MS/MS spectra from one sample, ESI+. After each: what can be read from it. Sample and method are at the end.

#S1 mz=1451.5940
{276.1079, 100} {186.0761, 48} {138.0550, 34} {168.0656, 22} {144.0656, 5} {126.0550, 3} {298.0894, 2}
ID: Low-mass fragments fit 168.0656 C8H10NO3+, 144.0656 C6H10NO3+, 138.0550 C7H8NO2+. Observed at 6.9 min.

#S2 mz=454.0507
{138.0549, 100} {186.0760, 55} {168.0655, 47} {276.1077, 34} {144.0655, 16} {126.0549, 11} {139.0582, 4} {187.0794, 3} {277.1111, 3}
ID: C11H22NO14P2+; most likely C11H21NO14P2 as [M+H]+. No structure assigned. Confidence 0.71. Observed at 7.0 min.
Candidates for C11H21NO14P2 [M+H]+, with the chance of each: CC(=O)NC1C(OP(=O)(O)OP(=O)(O)O)OC(CO)C(O)C1OC(C)C(=O)O: 0.45; not listed: 0.55

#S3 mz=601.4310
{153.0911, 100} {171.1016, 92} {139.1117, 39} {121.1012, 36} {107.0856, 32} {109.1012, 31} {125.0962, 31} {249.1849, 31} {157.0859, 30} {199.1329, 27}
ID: Candidate ion formulas, none certain: C33H61O9+ (score 0.77, explains 100%). The first would be C33H60O9 as [M+H]+. Under C33H61O9+: main product ions: 171.1016 C9H15O3+, 153.0911 C9H13O2+, 139.1117 C9H15O+. Observed at 7.2 min.

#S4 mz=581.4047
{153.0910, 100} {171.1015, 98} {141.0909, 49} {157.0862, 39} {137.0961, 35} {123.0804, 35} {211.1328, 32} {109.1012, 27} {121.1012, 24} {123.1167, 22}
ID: Fragment formulas: 171.1015 C9H15O3+, 157.0862 C8H13O3+, 153.0910 C9H13O2+, 141.0909 C8H13O2+. Tentative composition C33H57O8+. Confidence 0.65. Observed at 7.4 min.

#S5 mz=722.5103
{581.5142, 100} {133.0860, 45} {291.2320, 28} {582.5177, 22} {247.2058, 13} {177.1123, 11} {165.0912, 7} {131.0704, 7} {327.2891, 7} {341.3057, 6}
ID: Candidate ion formulas, none certain: C41H73NO7P+ (score 0.70, explains 97%). The first would be C41H72NO7P as [M+H]+. Under C41H73NO7P+: fragments: 341.3057 C21H41O3+, 327.2891 C20H39O3+, 291.2320 C19H31O2+, 247.2058 C17H27O+, 165.0912 C10H13O2+, 131.0704 C6H11O3+. Observed at 7.6 min.

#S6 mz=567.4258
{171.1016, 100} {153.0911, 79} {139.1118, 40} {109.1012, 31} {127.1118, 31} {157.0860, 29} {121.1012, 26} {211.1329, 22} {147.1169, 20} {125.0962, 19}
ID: Candidate ion formulas, none certain: C33H59O7+ (score 0.85, explains 100%). The first would be C33H58O7 as [M+H]+. Under C33H59O7+: main product ions: 171.1016 C9H15O3+, 153.0911 C9H13O2+, 139.1118 C9H15O+, 109.1012 C8H13+. Observed at 7.7 min.

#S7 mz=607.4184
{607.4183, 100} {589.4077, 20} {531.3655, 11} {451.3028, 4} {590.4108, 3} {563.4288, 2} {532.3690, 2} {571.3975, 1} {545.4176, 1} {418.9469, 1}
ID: Neutral losses: H2O to 589.4077, CO2 to 563.4288. Candidate ion formulas, none certain: C30H59N2O10+ (score 0.15, explains 92%). Observed at 7.8 min.

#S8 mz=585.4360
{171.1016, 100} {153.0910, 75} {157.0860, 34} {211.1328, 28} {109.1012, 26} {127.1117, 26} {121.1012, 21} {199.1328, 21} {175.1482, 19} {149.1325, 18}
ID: Candidate ion formulas, none certain: C33H61O8+ (score 0.79, explains 100%). The first would be C33H60O8 as [M+H]+. Under C33H61O8+: fragment formulas: 171.1016 C9H15O3+, 153.0910 C9H13O2+. Observed at 7.8 min.

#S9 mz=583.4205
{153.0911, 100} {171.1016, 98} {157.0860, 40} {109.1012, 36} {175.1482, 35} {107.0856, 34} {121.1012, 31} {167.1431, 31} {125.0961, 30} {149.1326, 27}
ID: Candidate ion formulas, none certain: C33H59O8+ (score 0.79, explains 100%). The first would be C33H58O8 as [M+H]+. Under C33H59O8+: assigned ions: 171.1016 C9H15O3+, 157.0860 C8H13O3+, 153.0911 C9H13O2+, 109.1012 C8H13+. Observed at 8.0 min.

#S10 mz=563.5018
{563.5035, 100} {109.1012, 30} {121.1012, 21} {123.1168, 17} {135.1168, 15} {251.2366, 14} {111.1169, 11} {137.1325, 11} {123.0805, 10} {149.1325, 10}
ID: Low-mass fragments fit 135.1168 C10H15+, 123.1168 C9H15+, 121.1012 C9H13+, 111.1169 C8H15+, 109.1012 C8H13+. Candidate ion formulas, none certain: C36H67O4+ (score 0.42, explains 85%). Observed at 8.2 min.

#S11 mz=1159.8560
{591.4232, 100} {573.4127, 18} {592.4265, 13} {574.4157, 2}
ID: Tentative composition C66H120NaO14+. Another ion of the same compound would help confirm this. Some main peaks are unassigned, so the spectrum may be mixed. Observed at 8.9 min.

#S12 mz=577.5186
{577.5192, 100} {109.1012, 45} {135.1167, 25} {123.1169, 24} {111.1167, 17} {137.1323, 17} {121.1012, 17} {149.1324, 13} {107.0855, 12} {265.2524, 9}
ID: Assigned ions: 135.1167 C10H15+, 123.1169 C9H15+, 109.1012 C8H13+. Tentative composition C37H69O4+. Observed at 10.8 min.

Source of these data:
Organism or sample type: Streptomyces sp.
Acquired on: Q Exactive
Preparation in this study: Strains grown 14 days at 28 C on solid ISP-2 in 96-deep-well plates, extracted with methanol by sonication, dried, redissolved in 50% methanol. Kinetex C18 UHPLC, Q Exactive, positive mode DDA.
Run details: medium: ISP-2 agar; method: C18 reversed phase, positive mode DDA, Q Exactive; time: 14 days; material: culture extract; extract: methanol
Project: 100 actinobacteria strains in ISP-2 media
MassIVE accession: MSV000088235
